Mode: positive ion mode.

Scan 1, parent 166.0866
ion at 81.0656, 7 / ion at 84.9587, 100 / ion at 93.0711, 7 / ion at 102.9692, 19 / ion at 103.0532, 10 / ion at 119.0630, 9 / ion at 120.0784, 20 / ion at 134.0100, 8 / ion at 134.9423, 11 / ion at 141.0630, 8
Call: Tentative composition C9H12NO2+. A better scan would help confirm this. Some main peaks are unassigned, so the spectrum may be mixed. RT = 318 s

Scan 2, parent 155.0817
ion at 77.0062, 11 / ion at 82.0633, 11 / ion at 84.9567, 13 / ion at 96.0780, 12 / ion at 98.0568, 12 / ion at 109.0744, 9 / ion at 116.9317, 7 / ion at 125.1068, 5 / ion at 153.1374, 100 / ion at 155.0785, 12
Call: Tentative composition C7H11N2O2+. A better scan would help confirm this. Some main peaks are unassigned, so the spectrum may be mixed. RT = 319 s

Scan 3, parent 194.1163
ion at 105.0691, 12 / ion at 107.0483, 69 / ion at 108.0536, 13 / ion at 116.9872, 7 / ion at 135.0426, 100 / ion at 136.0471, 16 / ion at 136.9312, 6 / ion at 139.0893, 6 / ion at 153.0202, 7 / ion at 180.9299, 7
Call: Composition C11H16NO2+; not identified further. A better scan would help confirm this. RT = 320 s

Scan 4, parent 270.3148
ion at 102.1269, 3 <C6H16N+> / ion at 184.2052, 4 <C12H26N+> / ion at 186.2206, 26 <C12H28N+> / ion at 187.2265, 2 / ion at 270.3146, 100 <C18H40N+ (precursor)>
Call: Composition C18H40N+; not identified further. A better scan would help confirm this. RT = 324 s

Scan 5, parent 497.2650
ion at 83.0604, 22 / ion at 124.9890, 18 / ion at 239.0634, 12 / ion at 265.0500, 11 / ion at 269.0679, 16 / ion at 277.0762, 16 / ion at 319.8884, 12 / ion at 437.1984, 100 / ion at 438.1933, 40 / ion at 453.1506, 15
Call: Precursor loses C3H9N to 438.1933. Small ions: 83.0604 C4H7N2+. No confident formula. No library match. RT = 331 s

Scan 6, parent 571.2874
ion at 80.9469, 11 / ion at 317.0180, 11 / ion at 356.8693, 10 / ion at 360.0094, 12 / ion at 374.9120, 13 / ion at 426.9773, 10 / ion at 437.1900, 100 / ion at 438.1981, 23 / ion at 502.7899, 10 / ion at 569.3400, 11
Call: Tentative composition C32H43O9+. A better scan would help confirm this. Some main peaks are unassigned, so the spectrum may be mixed. RT = 333 s

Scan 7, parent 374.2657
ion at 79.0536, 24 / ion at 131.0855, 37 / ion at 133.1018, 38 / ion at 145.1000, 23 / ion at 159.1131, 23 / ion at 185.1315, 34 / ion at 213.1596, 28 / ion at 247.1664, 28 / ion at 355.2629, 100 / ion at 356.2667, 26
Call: Small ions: 133.1018 C10H13+, 131.0855 C10H11+, 79.0536 C6H7+. No confident formula. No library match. RT = 343 s

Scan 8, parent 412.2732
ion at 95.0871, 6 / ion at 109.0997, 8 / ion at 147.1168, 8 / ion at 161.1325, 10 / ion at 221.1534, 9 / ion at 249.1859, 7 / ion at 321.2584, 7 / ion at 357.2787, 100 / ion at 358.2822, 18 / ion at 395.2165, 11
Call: Small ions: 161.1325 C12H17+, 147.1168 C11H15+. No confident formula. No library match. RT = 357 s

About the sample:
Organism or sample type: Cutibacterium acnes
MS platform: maXis
Sample: time: 72 h anaerobic incubation; strain: Propionibacterium acnes HL060PA1; material: bacterial culture; method: polar C18 reverse phase, positive ESI, maXis Q-ToF; medium: reinforced clostridial medium with bile salts; extract: methanol
Title: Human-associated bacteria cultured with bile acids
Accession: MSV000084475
